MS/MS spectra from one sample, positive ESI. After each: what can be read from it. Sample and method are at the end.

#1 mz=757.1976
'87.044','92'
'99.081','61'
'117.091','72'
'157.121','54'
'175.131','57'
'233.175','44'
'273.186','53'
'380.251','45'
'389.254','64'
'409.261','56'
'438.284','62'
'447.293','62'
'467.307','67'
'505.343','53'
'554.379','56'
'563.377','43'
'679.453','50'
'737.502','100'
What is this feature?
By mass alone: 99.081 C6H11O+, 87.044 C4H7O2+. Formula: undetermined. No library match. Retention time: 553 s.

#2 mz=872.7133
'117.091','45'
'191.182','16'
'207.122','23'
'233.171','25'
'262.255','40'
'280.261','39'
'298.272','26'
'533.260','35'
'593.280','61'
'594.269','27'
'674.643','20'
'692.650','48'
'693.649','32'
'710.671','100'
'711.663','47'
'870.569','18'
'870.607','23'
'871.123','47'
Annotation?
Composition C50H98NO10+; not identified further. A better scan would help confirm this. Retention time: 555 s.

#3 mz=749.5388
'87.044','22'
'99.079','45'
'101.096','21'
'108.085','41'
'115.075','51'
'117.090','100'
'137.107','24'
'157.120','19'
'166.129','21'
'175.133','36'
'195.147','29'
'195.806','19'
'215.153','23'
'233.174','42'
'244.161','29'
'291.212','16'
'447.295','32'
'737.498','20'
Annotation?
By mass alone: 137.107 C8H13N2+, 87.044 C4H7O2+. Formula: undetermined. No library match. Retention time: 556 s.

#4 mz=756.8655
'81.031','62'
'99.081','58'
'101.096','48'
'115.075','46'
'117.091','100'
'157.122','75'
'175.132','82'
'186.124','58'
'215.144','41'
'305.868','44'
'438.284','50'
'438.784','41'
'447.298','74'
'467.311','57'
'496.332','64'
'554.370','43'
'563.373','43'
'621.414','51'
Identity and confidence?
By mass alone: 99.081 C6H11O+. Formula: undetermined. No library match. Retention time: 557 s.

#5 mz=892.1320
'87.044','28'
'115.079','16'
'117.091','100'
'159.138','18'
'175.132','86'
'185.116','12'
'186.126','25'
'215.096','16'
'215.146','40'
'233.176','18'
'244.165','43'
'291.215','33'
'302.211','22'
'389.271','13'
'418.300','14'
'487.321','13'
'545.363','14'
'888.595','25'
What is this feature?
By mass alone: 159.138 C9H19O2+, 87.044 C4H7O2+. Formula: undetermined. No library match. Retention time: 557 s.

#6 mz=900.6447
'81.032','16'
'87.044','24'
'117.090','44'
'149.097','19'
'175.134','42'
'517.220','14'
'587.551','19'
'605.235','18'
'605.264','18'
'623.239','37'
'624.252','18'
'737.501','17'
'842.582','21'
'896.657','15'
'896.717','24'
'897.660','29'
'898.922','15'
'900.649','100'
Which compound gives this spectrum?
By mass alone: 149.097 C10H13O+, 87.044 C4H7O2+. Formula: undetermined. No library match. Retention time: 559 s.

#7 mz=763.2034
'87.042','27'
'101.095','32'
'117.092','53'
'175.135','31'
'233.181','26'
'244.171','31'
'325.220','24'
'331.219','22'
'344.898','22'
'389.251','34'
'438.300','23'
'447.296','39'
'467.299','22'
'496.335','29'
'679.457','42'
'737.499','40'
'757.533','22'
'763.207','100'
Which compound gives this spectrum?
Tentative composition C33H40NaO19+. A better scan would help confirm this. Retention time: 562 s.

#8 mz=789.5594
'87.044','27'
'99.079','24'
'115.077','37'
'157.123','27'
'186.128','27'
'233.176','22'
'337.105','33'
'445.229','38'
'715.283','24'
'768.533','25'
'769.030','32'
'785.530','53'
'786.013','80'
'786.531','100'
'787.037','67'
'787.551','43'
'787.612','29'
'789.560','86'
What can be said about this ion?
By mass alone: 157.123 C9H17O2+, 87.044 C4H7O2+. Formula: undetermined. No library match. Retention time: 566 s.

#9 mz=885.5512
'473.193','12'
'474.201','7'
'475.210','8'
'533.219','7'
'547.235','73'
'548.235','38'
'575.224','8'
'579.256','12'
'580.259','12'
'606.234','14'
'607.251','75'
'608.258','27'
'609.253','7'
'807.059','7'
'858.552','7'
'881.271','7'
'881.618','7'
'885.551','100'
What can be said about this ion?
Likely formula C55H72N4O6 ([M+H]+, ion C55H73N4O6+). Class: Tetrapyrroles and derivatives. Confidence 0.80. Retention time: 567 s.
Peak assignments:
  473.193 C29H29O6+
  474.201 C27H28N3O5+
  533.219 C32H29N4O4+
  547.235 C33H31N4O4+
  607.251 C35H35N4O6+
  885.551 C55H73N4O6+ precursor
Chance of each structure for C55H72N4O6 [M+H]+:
  Pheophytin-b, C=Cc1c(C)c2cc3nc(c4c5[nH]c(cc6nc(cc1[nH]2)C(C=O)=C6CC)c(C)c5C(=O)C4C(=O)OC)C(CCC(=O)OCC=C(C)CCCC(C)CCCC(C)CCCC(C)C)C3C 21%
  C=CC1=C(C)c2cc3[nH]c(c4c5nc(cc6[nH]c(cc1n2)c(C=O)c6CC)C(C)=C5C(=O)C4C(=O)OC)C(CCC(=O)OCC=C(C)CCCC(C)CCCC(C)CCCC(C)C)C3C 10%
  CCC1=C(C)c2cc3[nH]c(cc4nc(c5c6[nH]c(cc1n2)c(C)c6C(O)=C5C(=O)OC)C(CCC(=O)OCC=C(C)CCCC(C)CCCC(C)CCCC(C)C)=C4C)c(C)c3C(C)=O 5%
  CCC1=C(C)c2cc3[nH]c(cc4nc(c5c6[nH]c(cc1n2)c(C)c6C(=O)C=5C(=O)OC)C(CCC(=O)OCC=C(C)CCCC(C)CCCC(C)CCCC(C)C)=C4C)c(C)c3=C(C)O 4%
  C=Cc1c(C=O)c2cc3nc(c4c5[nH]c(cc6nc(cc1[nH]2)C(C)=C6CC)c(C)c5C(O)=C4C(=O)OC)C(CCC(=O)OCC=C(C)CCCC(C)CCCC(C)CCCC(C)C)C3C 3%
  other 57%

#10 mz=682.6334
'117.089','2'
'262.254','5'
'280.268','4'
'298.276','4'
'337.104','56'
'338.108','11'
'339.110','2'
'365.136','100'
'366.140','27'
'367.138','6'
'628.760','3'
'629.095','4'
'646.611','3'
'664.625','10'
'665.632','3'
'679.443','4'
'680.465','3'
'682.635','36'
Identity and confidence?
Composition C42H84NO5+; not identified further. Retention time: 569 s.

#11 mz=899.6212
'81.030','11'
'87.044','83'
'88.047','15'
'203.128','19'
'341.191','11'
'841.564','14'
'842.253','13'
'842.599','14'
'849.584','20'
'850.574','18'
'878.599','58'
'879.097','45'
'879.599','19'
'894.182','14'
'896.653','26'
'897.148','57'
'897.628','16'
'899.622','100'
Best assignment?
By mass alone: 87.044 C4H7O2+. Formula: undetermined. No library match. Retention time: 570 s.

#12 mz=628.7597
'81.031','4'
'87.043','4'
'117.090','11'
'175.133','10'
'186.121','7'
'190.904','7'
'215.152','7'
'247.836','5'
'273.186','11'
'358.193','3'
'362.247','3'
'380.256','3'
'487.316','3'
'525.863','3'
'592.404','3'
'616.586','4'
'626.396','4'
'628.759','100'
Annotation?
Likely inorganic or metal-containing ion. A better scan would help confirm this. Confidence 0.78. Retention time: 570 s.

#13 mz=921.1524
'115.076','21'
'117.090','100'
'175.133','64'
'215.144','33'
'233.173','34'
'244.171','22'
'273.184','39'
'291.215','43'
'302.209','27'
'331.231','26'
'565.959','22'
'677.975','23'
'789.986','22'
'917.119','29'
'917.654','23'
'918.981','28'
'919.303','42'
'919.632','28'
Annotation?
By mass alone: 115.076 C6H11O2+. Formula: undetermined. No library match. Retention time: 574 s.

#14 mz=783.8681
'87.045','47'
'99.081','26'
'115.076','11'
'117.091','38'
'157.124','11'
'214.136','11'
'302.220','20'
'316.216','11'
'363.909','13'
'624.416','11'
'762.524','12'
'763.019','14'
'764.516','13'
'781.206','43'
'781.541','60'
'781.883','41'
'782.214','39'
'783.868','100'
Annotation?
By mass alone: 117.091 C6H13O2+, 115.076 C6H11O2+, 99.081 C6H11O+, 87.045 C4H7O2+. Formula: undetermined. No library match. Retention time: 574 s.

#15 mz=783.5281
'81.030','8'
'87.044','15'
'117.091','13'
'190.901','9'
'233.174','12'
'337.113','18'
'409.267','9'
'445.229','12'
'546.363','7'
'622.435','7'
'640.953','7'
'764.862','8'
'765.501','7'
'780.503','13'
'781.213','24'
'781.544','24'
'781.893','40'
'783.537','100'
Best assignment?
By mass alone: 117.091 C6H13O2+, 87.044 C4H7O2+. Formula: undetermined. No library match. Retention time: 575 s.

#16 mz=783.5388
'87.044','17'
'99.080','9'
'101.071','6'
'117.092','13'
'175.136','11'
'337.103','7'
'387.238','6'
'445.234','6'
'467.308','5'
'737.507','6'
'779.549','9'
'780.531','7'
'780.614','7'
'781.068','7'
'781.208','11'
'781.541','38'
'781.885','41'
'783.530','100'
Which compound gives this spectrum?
By mass alone: 117.092 C6H13O2+, 101.071 C4H9N2O+, 87.044 C4H7O2+. Formula: undetermined. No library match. Retention time: 576 s.

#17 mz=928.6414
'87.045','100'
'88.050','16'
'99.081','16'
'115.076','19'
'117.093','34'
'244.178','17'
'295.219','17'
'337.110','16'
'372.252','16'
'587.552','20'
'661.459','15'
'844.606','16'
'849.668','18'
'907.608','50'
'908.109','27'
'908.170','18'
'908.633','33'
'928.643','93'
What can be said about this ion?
Precursor loses HF to 908.633. By mass alone: 115.076 C6H11O2+, 99.081 C6H11O+, 87.045 C4H7O2+. Formula: undetermined. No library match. Retention time: 578 s.

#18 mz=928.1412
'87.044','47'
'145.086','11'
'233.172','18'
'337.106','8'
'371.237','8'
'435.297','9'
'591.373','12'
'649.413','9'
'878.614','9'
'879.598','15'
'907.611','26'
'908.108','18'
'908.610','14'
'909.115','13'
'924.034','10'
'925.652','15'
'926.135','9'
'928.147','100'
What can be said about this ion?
By mass alone: 145.086 C7H13O3+, 87.044 C4H7O2+. Formula: undetermined. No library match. Retention time: 579 s.

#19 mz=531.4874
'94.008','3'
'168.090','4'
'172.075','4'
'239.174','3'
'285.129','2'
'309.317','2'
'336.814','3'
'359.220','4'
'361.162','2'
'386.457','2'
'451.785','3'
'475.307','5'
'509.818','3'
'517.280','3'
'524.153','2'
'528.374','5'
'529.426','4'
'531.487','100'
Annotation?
Tentative composition C32H64N2NaO2+. Another ion of the same compound would help confirm this. Retention time: 580 s.

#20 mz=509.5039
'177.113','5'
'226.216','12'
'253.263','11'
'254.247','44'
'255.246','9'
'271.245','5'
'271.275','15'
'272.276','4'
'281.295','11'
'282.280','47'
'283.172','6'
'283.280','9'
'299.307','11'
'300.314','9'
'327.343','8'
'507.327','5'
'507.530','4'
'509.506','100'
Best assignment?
Tentative composition C32H65N2O2+. Class: Fatty Acyls. Confidence 0.61. Retention time: 582 s.
Peak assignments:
  226.216 C14H28NO+
  253.263 C16H33N2+
  254.247 C16H32NO+
  271.275 C16H35N2O+
  281.295 C18H37N2+
  282.280 C18H36NO+
  299.307 C18H39N2O+
  509.506 C32H65N2O2+ precursor
Chance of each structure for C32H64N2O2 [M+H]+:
  N-[2-(tetradecanoylamino)ethyl]hexadecanamide, CCCCCCCCCCCCCCCC(=O)NCCNC(=O)CCCCCCCCCCCCC 15%
  N-[4-(tetradecanoylamino)butyl]tetradecanamide, CCCCCCCCCCCCCC(=O)NCCCCNC(=O)CCCCCCCCCCCCC 5%
  N-[3-(tetradecanoylamino)butyl]tetradecanamide, CCCCCCCCCCCCCC(=O)NCCC(C)NC(=O)CCCCCCCCCCCCC 3%
  other 77%

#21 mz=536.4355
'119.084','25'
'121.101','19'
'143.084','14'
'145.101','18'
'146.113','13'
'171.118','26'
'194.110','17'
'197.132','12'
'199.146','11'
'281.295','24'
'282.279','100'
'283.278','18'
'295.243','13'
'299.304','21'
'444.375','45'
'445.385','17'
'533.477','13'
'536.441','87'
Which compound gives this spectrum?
By mass alone: 145.101 C11H13+, 121.101 C9H13+. Formula: undetermined. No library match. Retention time: 586 s.

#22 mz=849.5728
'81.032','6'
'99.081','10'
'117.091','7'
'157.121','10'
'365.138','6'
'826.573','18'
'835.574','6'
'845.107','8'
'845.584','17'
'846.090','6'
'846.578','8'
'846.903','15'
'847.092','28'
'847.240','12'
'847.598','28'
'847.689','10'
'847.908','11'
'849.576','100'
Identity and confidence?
By mass alone: 117.091 C6H13O2+, 99.081 C6H11O+. Formula: undetermined. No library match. Retention time: 586 s.

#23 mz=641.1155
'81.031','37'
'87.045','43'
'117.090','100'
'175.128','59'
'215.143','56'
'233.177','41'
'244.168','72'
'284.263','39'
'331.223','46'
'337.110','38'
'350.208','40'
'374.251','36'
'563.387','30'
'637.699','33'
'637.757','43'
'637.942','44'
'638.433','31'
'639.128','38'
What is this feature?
Tentative composition C30H25O16+. A better scan would help confirm this. Retention time: 587 s.

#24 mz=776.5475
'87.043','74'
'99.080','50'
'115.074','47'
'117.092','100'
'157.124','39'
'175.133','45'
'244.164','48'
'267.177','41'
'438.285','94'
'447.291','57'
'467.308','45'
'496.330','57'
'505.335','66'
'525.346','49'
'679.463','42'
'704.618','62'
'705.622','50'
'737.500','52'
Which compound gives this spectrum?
By mass alone: 117.092 C6H13O2+, 99.080 C6H11O+, 87.043 C4H7O2+. Formula: undetermined. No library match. Retention time: 587 s.

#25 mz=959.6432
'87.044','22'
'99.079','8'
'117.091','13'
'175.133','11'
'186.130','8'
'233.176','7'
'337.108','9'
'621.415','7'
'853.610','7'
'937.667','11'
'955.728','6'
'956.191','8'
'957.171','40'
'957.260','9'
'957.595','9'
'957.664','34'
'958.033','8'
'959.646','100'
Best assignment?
By mass alone: 117.091 C6H13O2+, 87.044 C4H7O2+. Formula: undetermined. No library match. Retention time: 587 s.

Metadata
Mass spectrometer: maXis
Run type: blank
Data set: Danone fermentation study
Repository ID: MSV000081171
